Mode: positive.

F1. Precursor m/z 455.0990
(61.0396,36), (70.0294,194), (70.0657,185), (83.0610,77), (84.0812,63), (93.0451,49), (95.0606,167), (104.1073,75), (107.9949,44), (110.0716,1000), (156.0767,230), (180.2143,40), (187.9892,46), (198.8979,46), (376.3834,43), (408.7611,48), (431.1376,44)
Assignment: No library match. Ranked ion formulas (unconfirmed): C17H20N4O9P+ (score 0.09, explains 81%). Small ions: 104.1073 C5H14NO+, 95.0606 C5H7N2+, 84.0812 C5H10N+, 83.0610 C4H7N2+, 70.0657 C4H8N+, 70.0294 C3H4NO+. Eluted at 3.2 min.

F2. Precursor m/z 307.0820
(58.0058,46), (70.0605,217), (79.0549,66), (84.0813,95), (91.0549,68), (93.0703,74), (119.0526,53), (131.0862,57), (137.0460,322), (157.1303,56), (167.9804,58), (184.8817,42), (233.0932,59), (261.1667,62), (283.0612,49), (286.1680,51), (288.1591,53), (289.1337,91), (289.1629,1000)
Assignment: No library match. No confident formula. Small ions: 131.0862 C10H11+, 93.0703 C7H9+, 91.0549 C7H7+, 84.0813 C5H10N+, 79.0549 C6H7+. Eluted at 3.2 min.

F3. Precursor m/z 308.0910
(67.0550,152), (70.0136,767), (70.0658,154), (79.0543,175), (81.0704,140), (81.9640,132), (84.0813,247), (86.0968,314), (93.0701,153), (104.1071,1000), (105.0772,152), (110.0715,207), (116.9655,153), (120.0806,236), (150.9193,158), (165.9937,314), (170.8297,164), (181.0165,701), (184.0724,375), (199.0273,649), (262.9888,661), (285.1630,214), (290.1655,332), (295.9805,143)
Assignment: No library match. No confident formula. Small ions: 104.1071 C5H14NO+, 93.0701 C7H9+, 86.0968 C5H12N+, 84.0813 C5H10N+, 81.0704 C6H9+, 79.0543 C6H7+, 70.0658 C4H8N+, 67.0550 C5H7+. Eluted at 3.2 min.

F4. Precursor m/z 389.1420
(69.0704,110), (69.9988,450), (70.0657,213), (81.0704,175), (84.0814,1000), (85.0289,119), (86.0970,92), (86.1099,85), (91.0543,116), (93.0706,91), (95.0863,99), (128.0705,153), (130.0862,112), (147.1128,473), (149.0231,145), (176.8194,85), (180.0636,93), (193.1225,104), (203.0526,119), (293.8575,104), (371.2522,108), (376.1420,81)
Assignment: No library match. No confident formula. Small ions: 95.0863 C7H11+, 93.0706 C7H9+, 91.0543 C7H7+, 86.0970 C5H12N+, 85.0289 C4H5O2+, 84.0814 C5H10N+, 81.0704 C6H9+, 70.0657 C4H8N+, 69.0704 C5H9+. Eluted at 3.2 min.

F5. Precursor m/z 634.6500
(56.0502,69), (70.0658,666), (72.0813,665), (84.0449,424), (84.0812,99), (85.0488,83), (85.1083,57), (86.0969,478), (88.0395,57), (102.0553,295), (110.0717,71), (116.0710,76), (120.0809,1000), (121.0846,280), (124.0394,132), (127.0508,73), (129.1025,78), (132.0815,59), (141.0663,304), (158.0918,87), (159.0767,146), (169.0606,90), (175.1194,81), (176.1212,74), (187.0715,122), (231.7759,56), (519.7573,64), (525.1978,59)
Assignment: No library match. Ranked ion formulas (unconfirmed): C42H84NO2+ (score 0.58, explains 62%). If C42H84NO2+: assigned ions: 120.0809 C8H10N+, 116.0710 C5H10NO2+, 102.0553 C4H8NO2+, 88.0395 C3H6NO2+, 86.0969 C5H12N+, 84.0812 C5H10N+, 84.0449 C4H6NO+, 72.0813 C4H10N+, 70.0658 C4H8N+, 56.0502 C3H6N+. Eluted at 3.2 min.

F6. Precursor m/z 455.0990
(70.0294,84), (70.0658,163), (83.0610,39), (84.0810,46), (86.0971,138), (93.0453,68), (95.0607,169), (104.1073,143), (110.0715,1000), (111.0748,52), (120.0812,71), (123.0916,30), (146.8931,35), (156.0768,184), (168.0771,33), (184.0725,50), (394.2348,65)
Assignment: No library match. No confident formula. Small ions: 120.0812 C8H10N+, 104.1073 C5H14NO+, 95.0607 C5H7N2+, 86.0971 C5H12N+, 70.0658 C4H8N+, 70.0294 C3H4NO+. Eluted at 3.2 min.

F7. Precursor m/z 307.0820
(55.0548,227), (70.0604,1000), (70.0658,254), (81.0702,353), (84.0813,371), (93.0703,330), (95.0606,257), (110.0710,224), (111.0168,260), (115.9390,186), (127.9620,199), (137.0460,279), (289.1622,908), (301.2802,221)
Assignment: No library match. No confident formula. Small ions: 95.0606 C5H7N2+, 93.0703 C7H9+, 84.0813 C5H10N+, 81.0702 C6H9+, 70.0658 C4H8N+, 55.0548 C4H7+. Eluted at 3.2 min.

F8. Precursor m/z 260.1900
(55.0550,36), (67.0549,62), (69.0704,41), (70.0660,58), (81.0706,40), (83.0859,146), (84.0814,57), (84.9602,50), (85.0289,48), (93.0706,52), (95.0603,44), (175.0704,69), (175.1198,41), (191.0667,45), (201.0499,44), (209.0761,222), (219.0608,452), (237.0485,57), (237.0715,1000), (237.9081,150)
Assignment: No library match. No confident formula. Small ions: 84.0814 C5H10N+, 83.0859 C6H11+, 70.0660 C4H8N+, 67.0549 C5H7+. Eluted at 3.2 min.

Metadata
Organism: Papio
Mass spectrometer: Q Exactive
Preparation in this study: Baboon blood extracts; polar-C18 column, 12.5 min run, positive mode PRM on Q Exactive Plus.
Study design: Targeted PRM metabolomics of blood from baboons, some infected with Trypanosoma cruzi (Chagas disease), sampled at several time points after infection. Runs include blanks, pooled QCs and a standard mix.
Material: blood
Method: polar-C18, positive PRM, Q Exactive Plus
Study: Massive UTEP BB Pos PRM 04192019
MassIVE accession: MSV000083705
